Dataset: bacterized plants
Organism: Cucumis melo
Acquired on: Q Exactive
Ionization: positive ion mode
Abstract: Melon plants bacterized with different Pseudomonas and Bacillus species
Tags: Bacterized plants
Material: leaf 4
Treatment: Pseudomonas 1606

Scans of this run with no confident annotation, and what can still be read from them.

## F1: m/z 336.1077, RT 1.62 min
336.108/14 [C16H18NO7+ (precursor)]; 318.098/7 [C16H16NO6+ (loss of H2O)]; 300.087/3; 290.102/100 [C15H16NO5+ (loss of CH2O2)]; 260.092/20 [C14H14NO4+ (loss of C2H4O3)]; 259.084/8; 246.077/11 [C13H12NO4+ (loss of C3H6O3)]; 242.082/8 [C14H12NO3+ (loss of C2H6O4)]; 214.085/11 [C13H12NO2+]; 174.092/6 [C11H12NO+]; 162.055/3
Call: Best ion formula, uncertain: C16H18NO7+. A better scan would help confirm this. Confidence 0.78.

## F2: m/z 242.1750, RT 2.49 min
197.117/100 [C11H17O3+ (loss of C2H7N)]; 193.778/19; 179.106/33 [C11H15O2+ (loss of C2H9NO)]; 159.968/24; 145.950/19; 103.868/22
Call: The ion is C13H24NO3+. A better scan would help confirm this. Confidence 0.96.

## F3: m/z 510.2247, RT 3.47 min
496.208/5 [C26H30N3O7+ (loss of CH2)]; 492.215/4; 478.198/63 [C26H28N3O6+ (loss of CH4O)]; 477.287/4; 436.187/3; 373.138/4; 359.123/4; 341.114/19 [C18H17N2O5+]; 327.134/23 [C18H19N2O4+]; 323.102/13 [C18H15N2O4+]; 313.119/12 [C17H17N2O4+]; 309.123/100 [C18H17N2O3+]; 281.128/22 [C17H17N2O2+]; 206.081/26 [C11H12NO3+]; 204.066/26 [C11H10NO3+]; 190.050/14 [C10H8NO3+]; 174.055/15 [C10H8NO2+]; 172.039/4 [C10H6NO2+]; 168.066/21 [C8H10NO3+]; 150.091/30 [C9H12NO+]; 146.060/10 [C9H8NO+]; 108.081/67 [C7H10N+]
Call: Best ion formula, uncertain: C27H32N3O7+. Confidence 0.85.

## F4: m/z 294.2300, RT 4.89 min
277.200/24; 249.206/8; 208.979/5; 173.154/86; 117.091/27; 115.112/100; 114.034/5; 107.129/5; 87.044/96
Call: Small ions: 115.112 C7H15O+, 87.044 C4H7O2+. No formula scored well. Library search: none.

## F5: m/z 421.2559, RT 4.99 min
421.255/49 [C22H38NaO6+ (precursor)]; 403.245/100 [C22H36NaO5+ (loss of H2O)]; 318.181/52 [C17H27NaO4+•]; 232.040/5; 213.035/4; 155.161/4; 147.042/24 [C7H8NaO2+]; 101.939/4
Call: Best ion formula, uncertain: C22H38NaO6+. Another ion of the same compound would help confirm this. Confidence 0.73.

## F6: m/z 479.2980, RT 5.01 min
479.298/100 [C25H44NaO7+ (precursor)]; 461.288/44 [C25H42NaO6+ (loss of H2O)]; 441.225/2; 438.025/2; 395.053/2; 393.224/31 [C20H34NaO6+ (loss of C5H10O)]; 338.277/13; 201.043/2; 91.953/2
Call: C25H44NaO7+; most likely C25H44O7 as [M+Na]+. No structure assigned. A better scan would help confirm this. Confidence 0.88.

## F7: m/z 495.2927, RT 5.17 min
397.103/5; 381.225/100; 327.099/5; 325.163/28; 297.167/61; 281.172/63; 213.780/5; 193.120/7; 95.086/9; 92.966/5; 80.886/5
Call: Tentative formulas, best first: C25H44NaO8+ 0.51. The first would be C25H44O8 as [M+Na]+. Under C25H44NaO8+: assigned ions: 381.225 C19H34NaO6+, 325.163 C15H26NaO6+, 297.167 C14H26NaO5+, 281.172 C14H26NaO4+, 193.120 C10H18NaO2+, 95.086 C7H11+. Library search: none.

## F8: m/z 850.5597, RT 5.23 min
791.444/7; 667.453/17 [C34H68O10P+]; 573.488/65 [C37H65O4+]; 184.074/100 [C5H15NO4P+]; 125.000/6 [C2H6O4P+]; 121.101/5 [C9H13+]; 109.101/5 [C8H13+]; 107.086/4 [C8H11+]; 95.086/11 [C7H11+]; 93.070/5 [C7H9+]; 86.097/19 [C5H12N+]; 81.070/7 [C6H9+]
Call: Best ion formula, uncertain: C47H81NO10P+. This spectrum alone may not be enough to confirm it. Confidence 0.68.

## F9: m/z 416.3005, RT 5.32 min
363.252/11 [C22H35O4+ (loss of 2 H2O + NH3)]; 353.269/57 [C21H37O4+ (loss of CH5NO2)]; 348.255/29 [C21H34NO3+ (loss of CH8O3)]; 345.242/8 [C22H33O3+ (loss of H9NO3)]; 283.192/7 [C16H27O4+]; 267.196/26 [C16H27O3+]; 265.179/8; 261.221/7; 249.184/10; 231.159/82 [C12H23O4+]; 213.149/12 [C12H21O3+]; 201.149/93 [C11H21O3+]; 183.138/76 [C11H19O2+]; 171.138/63 [C10H19O2+]; 165.128/57 [C11H17O+]; 156.077/100; 149.132/41 [C11H17+]; 147.117/67 [C11H15+]; 135.117/11 [C10H15+]; 123.117/12 [C9H15+]; 121.101/34 [C9H13+]; 119.086/11 [C9H11+]; 110.071/30; 109.101/12 [C8H13+]; 107.086/20 [C8H11+]; 105.070/21 [C8H9+]; 99.080/84 [C6H11O+]; 97.065/7 [C6H9O+]; 95.086/43 [C7H11+]; 93.070/23 [C7H9+]; 91.054/6 [C7H7+]; 88.039/31; 85.065/49 [C5H9O+]; 83.086/9 [C6H11+]; 81.070/75 [C6H9+]; 79.054/9 [C6H7+]
Call: The ion is C22H42NO6+. Confidence 0.97.

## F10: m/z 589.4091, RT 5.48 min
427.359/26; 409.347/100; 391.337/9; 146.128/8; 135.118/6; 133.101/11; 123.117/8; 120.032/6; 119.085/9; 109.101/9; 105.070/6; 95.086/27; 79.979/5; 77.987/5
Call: Small ions: 146.128 C6H16N3O+, 133.101 C10H13+, 123.117 C9H15+, 119.085 C9H11+, 109.101 C8H13+, 105.070 C8H9+, 95.086 C7H11+. No formula scored well. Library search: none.

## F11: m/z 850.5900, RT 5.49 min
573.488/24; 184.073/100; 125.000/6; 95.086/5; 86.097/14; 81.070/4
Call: Small ions: 95.086 C7H11+, 86.097 C5H12N+. No formula scored well. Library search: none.

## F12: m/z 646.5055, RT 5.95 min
611.468/34 [C39H63O5+ (loss of H2O + NH3)]; 593.455/24 [C39H61O4+ (loss of 2 H2O + NH3)]; 335.258/84 [C21H35O3+]; 333.242/43 [C21H33O3+]; 261.221/16 [C18H29O+]; 259.206/100 [C18H27O+]; 241.196/35 [C18H25+]; 199.148/25 [C15H19+]; 187.148/18 [C14H19+]; 185.133/22 [C14H17+]; 175.148/17 [C13H19+]; 173.133/39 [C13H17+]; 171.117/30 [C13H15+]; 163.148/15 [C12H19+]; 161.133/53 [C12H17+]; 159.117/60 [C12H15+]; 149.133/33 [C11H17+]; 147.117/76 [C11H15+]; 145.102/51 [C11H13+]; 143.086/18 [C11H11+]; 135.117/47 [C10H15+]; 133.101/79 [C10H13+]; 131.086/42 [C10H11+]; 123.117/16 [C9H15+]; 121.101/65 [C9H13+]; 119.086/80 [C9H11+]; 117.070/32 [C9H9+]; 109.101/42 [C8H13+]; 107.086/60 [C8H11+]; 105.070/70 [C8H9+]; 95.086/88 [C7H11+]; 93.070/92 [C7H9+]; 91.054/42 [C7H7+]; 83.086/15 [C6H11+]; 81.070/78 [C6H9+]; 79.054/51 [C6H7+]
Call: Best ion formula, uncertain: C39H68NO6+.

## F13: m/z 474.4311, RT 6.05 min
429.373/16 [C29H49O2+ (loss of C2H7N)]; 411.363/100 [C29H47O+ (loss of C2H9NO)]; 411.307/3; 393.352/28 [C29H45+ (loss of C2H11NO2)]; 317.286/3; 303.266/5; 211.147/3; 197.132/3; 173.133/3; 159.117/5 [C12H15+]; 157.101/18 [C12H13+]; 133.101/12 [C10H13+]; 131.086/5 [C10H11+]; 123.117/4; 121.101/4; 109.101/11 [C8H13+]; 105.070/5 [C8H9+]; 95.086/11 [C7H11+]; 81.070/6 [C6H9+]
Call: C31H56NO2+; most likely C31H52O2 as [M+NH4]+. No structure assigned. Confidence 0.75.

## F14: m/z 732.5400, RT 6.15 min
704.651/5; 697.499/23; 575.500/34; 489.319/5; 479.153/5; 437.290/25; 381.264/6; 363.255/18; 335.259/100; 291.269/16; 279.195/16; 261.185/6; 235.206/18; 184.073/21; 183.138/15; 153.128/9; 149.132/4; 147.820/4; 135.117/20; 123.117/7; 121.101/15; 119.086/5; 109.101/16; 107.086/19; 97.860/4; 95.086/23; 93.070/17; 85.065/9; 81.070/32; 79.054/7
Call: Small ions: 153.128 C10H17O+, 135.117 C10H15+, 123.117 C9H15+, 121.101 C9H13+, 109.101 C8H13+, 107.086 C8H11+, 95.086 C7H11+, 93.070 C7H9+, 85.065 C5H9O+, 81.070 C6H9+, 79.054 C6H7+. Tentative formulas, best first: C41H75NNaO8+ 0.11. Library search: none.

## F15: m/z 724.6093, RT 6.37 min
651.671/7; 643.528/41 [C41H71O5+ (loss of C2H11NO2)]; 595.471/43; 495.114/6; 331.263/100 [C22H35O2+]; 303.267/29; 93.070/6 [C7H9+]; 84.072/5; 82.925/5; 81.070/12 [C6H9+]
Call: Best ion formula, uncertain: C43H82NO7+. Confidence 0.72.
